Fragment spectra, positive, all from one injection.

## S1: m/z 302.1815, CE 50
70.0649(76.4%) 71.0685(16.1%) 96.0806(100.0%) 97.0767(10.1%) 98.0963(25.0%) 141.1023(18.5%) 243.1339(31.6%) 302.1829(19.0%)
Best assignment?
Likely formula C12H23N5O4 ([M+H]+, ion C12H24N5O4+). Confidence 0.74. RT 9.0 min.
Fragment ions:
  70.0649 = C4H8N+
  96.0806 = C6H10N+
  97.0767 = C5H9N2+
  98.0963 = C6H12N+
  141.1023 = C7H13N2O+
  243.1339 = C11H19N2O4+ loss of CH5N3
  302.1829 = C12H24N5O4+ (precursor)

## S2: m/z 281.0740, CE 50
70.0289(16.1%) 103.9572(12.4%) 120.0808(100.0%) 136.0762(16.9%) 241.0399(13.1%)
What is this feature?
Likely formula C10H14N2O6 ([M+Na]+, ion C10H14N2NaO6+). Likely class: Carboxylic acids and derivatives. Another ion of the same compound would help confirm this. Confidence 0.78. RT 9.0 min.
Fragment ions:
  70.0289 = C3H4NO+
  120.0808 = C8H10N+
  136.0762 = C8H10NO+

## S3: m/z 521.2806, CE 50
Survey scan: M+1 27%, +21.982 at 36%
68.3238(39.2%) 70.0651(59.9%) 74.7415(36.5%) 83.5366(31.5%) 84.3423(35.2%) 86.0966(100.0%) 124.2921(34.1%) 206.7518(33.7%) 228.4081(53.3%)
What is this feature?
Ion formula probably C22H41N4O10+. Another ion of the same compound would help confirm this. Much of the strong signal is not assigned to this ion. RT 9.0 min.

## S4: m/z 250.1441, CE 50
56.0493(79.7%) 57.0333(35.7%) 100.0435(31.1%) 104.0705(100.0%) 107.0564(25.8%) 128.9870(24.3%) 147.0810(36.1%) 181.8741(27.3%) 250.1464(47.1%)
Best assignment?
Fragments with one fitting formula: 104.0705 C4H10NO2+, 57.0333 C3H5O+, 56.0493 C3H6N+. No confident formula. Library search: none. RT 9.1 min.

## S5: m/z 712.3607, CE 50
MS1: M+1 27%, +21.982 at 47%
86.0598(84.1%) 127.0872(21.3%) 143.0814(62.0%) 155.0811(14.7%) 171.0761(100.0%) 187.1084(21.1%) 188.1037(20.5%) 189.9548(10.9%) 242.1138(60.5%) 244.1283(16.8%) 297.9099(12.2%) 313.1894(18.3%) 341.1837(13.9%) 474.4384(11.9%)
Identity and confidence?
Fragments with one fitting formula: 171.0761 C7H11N2O3+, 155.0811 C7H11N2O2+, 143.0814 C6H11N2O2+, 86.0598 C4H8NO+. No confident formula. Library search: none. RT 9.1 min.

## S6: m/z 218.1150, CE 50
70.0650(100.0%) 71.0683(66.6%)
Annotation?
Ion formula probably C11H17NNaO2+. Another ion of the same compound would help confirm this. Confidence 0.75. The spectrum may be mixed. RT 9.1 min.
Fragment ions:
  70.0650 = C4H8N+

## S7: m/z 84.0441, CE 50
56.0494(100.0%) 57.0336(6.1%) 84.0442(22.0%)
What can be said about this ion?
Likely formula C4H5NO ([M+H]+, ion C4H6NO+). A better scan would help confirm this. Confidence 0.77. RT 9.1 min.
Fragment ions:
  56.0494 = C3H6N+ loss of CO
  57.0336 = C3H5O+ loss of HCN
  84.0442 = C4H6NO+ (precursor)

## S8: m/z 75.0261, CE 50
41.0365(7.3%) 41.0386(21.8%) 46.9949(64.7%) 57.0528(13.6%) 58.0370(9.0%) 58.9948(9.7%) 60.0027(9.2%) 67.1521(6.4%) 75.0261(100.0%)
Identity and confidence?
Ion formula probably C3H7S+. Possibly formed in the source. Confidence 0.83. RT 9.5 min.
Fragment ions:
  41.0386 = C3H5+ loss of H2S
  46.9949 = CH3S+ loss of C2H4
  58.9948 = C2H3S+ loss of CH4
  75.0261 = C3H7S+ (precursor)

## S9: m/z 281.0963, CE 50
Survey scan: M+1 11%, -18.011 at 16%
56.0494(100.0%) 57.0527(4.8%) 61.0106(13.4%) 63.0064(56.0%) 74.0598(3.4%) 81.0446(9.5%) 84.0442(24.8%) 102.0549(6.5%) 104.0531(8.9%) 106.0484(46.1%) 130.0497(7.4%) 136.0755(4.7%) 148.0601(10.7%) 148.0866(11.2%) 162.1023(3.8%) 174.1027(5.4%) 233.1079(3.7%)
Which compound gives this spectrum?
Fragments with one fitting formula: 148.0601 C5H10NO4+, 130.0497 C5H8NO3+, 102.0549 C4H8NO2+, 84.0442 C4H6NO+, 81.0446 C4H5N2+, 56.0494 C3H6N+. No confident formula. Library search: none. RT 9.6 min.

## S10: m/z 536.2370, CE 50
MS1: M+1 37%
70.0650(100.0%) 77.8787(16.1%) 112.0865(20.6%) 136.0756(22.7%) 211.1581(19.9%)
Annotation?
Fragments with one fitting formula: 136.0756 C8H10NO+, 112.0865 C5H10N3+, 70.0650 C4H8N+. No confident formula. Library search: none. RT 9.7 min.

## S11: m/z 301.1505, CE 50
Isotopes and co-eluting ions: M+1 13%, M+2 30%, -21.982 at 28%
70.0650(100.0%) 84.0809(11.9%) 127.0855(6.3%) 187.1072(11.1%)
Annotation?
Likely formula C12H20N4O5 ([M+H]+, ion C12H21N4O5+). Likely class: Polypeptides. A better scan would help confirm this. Confidence 0.93. RT 9.8 min.
Candidates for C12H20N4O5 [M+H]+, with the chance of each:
  0.13 CC(NC(=O)C1CCCN1C(=O)CN)C(=O)NCC(=O)O (in silico)
  0.87 something else
Fragment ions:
  70.0650 = C4H8N+
  84.0809 = C5H10N+
  127.0855 = C6H11N2O+
  187.1072 = C8H15N2O3+

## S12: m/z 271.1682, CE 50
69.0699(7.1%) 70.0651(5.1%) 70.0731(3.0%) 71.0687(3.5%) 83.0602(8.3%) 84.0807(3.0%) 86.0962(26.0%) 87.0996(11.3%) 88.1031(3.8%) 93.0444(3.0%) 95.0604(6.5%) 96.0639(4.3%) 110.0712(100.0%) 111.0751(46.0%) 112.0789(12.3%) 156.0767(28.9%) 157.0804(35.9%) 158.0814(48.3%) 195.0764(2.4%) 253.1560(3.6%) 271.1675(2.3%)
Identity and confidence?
Fragments with one fitting formula: 110.0712 C5H8N3+, 95.0604 C5H7N2+, 86.0962 C5H12N+, 83.0602 C4H7N2+, 70.0651 C4H8N+, 69.0699 C5H9+. No confident formula. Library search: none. The spectrum may be mixed. RT 10.3 min.

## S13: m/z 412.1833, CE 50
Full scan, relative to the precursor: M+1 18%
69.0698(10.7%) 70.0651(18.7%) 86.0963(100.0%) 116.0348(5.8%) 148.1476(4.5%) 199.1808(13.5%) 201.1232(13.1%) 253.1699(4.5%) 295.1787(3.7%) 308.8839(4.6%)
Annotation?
Ion formula probably C15H31N3O8P+. Confidence 0.68. RT 10.3 min.
Fragment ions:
  69.0698 = C5H9+
  70.0651 = C4H8N+
  86.0963 = C5H12N+
  116.0348 = C4H6NO3+
  199.1808 = C11H23N2O+
  201.1232 = C9H17N2O3+

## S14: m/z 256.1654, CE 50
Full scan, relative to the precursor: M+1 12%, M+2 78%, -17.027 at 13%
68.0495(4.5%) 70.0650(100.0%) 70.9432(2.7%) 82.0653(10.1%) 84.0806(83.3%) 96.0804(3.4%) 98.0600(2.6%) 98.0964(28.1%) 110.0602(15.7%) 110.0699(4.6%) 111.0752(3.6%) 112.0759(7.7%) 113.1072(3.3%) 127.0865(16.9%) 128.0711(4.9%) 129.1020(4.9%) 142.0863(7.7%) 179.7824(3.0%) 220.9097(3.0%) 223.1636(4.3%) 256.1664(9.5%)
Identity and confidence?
Ion formula probably C12H22N3O3+. Confidence 0.76. RT 10.5 min.
Fragment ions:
  68.0495 = C4H6N+
  70.0650 = C4H8N+
  82.0653 = C5H8N+
  84.0806 = C5H10N+
  98.0964 = C6H12N+
  110.0602 = C6H8NO+
  112.0759 = C6H10NO+
  127.0865 = C6H11N2O+
  128.0711 = C6H10NO2+
  129.1020 = C6H13N2O+
  142.0863 = C7H12NO2+
  256.1664 = C12H22N3O3+ (precursor)

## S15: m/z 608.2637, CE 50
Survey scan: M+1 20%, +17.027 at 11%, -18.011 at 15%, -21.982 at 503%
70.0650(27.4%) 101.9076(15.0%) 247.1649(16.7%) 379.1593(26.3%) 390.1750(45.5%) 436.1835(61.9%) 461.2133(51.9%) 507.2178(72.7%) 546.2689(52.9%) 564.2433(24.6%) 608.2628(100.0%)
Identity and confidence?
Likely formula C24H39N7O10 ([M+Na]+, ion C24H39N7NaO10+). Confidence 0.77. RT 10.5 min.
Fragment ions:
  70.0650 = C4H8N+
  608.2628 = C24H39N7NaO10+ (precursor)

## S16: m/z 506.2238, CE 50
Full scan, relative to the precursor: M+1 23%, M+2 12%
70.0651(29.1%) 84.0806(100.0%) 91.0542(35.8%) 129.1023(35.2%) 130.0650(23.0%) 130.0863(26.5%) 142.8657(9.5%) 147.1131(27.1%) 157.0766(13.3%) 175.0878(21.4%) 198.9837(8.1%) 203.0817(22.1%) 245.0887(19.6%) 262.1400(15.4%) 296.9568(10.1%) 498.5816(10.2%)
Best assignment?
Fragments with one fitting formula: 147.1131 C6H15N2O2+, 130.0863 C6H12NO2+, 130.0650 C9H8N+, 129.1023 C6H13N2O+, 91.0542 C7H7+, 84.0806 C5H10N+, 70.0651 C4H8N+. No confident formula. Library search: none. RT 10.5 min.

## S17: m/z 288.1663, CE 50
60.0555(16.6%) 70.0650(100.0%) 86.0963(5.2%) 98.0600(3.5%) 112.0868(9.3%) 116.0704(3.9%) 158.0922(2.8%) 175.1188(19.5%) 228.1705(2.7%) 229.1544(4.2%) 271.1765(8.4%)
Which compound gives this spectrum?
Ion formula probably C11H22N5O4+. Likely class: Carboxylic acids and derivatives. Confidence 0.69. The spectrum may be mixed. RT 10.5 min.
Candidates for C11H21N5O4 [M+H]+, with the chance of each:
  0.13 Arginylhydroxyproline, N=C(N)NCCCC(N)C(=O)N1CC(O)CC1C(=O)O
  0.87 something else
Fragment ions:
  70.0650 = C4H8N+
  86.0963 = C5H12N+
  112.0868 = C5H10N3+
  175.1188 = C6H15N4O2+

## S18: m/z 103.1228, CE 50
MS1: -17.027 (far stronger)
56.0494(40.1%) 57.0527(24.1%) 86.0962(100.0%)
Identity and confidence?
Likely formula C5H14N2 ([M+H]+, ion C5H15N2+). Likely class: Organonitrogen compounds. Confidence 0.85. RT 10.7 min.
Candidates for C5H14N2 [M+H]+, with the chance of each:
  0.15 Cadaverine, NCCCCCN
  0.07 Dimethylaminopropylamine, CN(C)CCCN
  0.78 something else
Fragment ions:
  56.0494 = C3H6N+ loss of C2H9N
  86.0962 = C5H12N+ loss of NH3

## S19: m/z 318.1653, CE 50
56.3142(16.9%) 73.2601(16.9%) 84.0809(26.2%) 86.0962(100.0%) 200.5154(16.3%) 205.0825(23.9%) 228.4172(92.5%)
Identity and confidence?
Likely formula C13H23N3O6 ([M+H]+, ion C13H24N3O6+). Confidence 0.71. RT 10.7 min.
Candidates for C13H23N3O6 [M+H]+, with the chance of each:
  0.30 Leu-Asp-Ala, CC(C)CC(N)C(=O)NC(CC(=O)O)C(=O)NC(C)C(=O)O
  0.08 Leu-Ala-Asp, CC(C)CC(N)C(=O)NC(C)C(=O)NC(CC(=O)O)C(=O)O
  0.06 Ile-Ala-Asp, CCC(C)C(N)C(=O)NC(C)C(=O)NC(CC(=O)O)C(=O)O
  0.05 Ile-Asp-Ala, CCC(C)C(N)C(=O)NC(CC(=O)O)C(=O)NC(C)C(=O)O
  0.51 something else
Fragment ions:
  84.0809 = C5H10N+
  86.0962 = C5H12N+
  205.0825 = C7H13N2O5+

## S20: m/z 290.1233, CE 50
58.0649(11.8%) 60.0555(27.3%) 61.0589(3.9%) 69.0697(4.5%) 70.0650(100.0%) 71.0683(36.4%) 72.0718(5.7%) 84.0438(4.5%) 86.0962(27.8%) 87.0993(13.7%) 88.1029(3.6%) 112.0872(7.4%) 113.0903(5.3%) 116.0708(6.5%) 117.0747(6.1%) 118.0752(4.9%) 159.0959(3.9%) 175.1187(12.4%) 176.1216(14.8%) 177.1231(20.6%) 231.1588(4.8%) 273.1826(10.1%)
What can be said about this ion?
Likely formula C12H19NO7 ([M+H]+, ion C12H20NO7+). Confidence 0.82. The spectrum may be mixed. RT 10.8 min.
Fragment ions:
  58.0649 = C3H8N+
  69.0697 = C5H9+
  70.0650 = C4H8N+
  84.0438 = C4H6NO+
  86.0962 = C5H12N+
  116.0708 = C5H10NO2+

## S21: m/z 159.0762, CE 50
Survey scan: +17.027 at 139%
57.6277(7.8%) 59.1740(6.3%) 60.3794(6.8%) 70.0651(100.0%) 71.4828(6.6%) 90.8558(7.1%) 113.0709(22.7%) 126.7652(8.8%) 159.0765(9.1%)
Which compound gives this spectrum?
Likely formula C6H10N2O3 ([M+H]+, ion C6H11N2O3+). Likely class: Carboxylic acids and derivatives. Confidence 0.85. RT 10.9 min.
Fragment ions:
  70.0651 = C4H8N+ loss of C2H3NO3
  113.0709 = C5H9N2O+ loss of CH2O2
  159.0765 = C6H11N2O3+ (precursor)

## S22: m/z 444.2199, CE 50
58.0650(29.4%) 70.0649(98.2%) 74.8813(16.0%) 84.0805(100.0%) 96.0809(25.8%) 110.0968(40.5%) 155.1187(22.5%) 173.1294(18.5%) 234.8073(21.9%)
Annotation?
Candidate ion formulas, none certain: C25H34NO4S+ 0.82. If right, neutral C25H33NO4S, [M+H]+. Assuming C25H34NO4S+: main product ions: 110.0968 C7H12N+, 96.0809 C6H10N+, 84.0805 C5H10N+, 70.0649 C4H8N+, 58.0650 C3H8N+. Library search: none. RT 10.9 min.

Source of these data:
Sample origin: Escherichia coli
MS platform: Thermo Orbitrap Exploris 240
Material: culture supernatant
Time: 2 h
Dose: 4x MIC
Strain: clinical isolate
Data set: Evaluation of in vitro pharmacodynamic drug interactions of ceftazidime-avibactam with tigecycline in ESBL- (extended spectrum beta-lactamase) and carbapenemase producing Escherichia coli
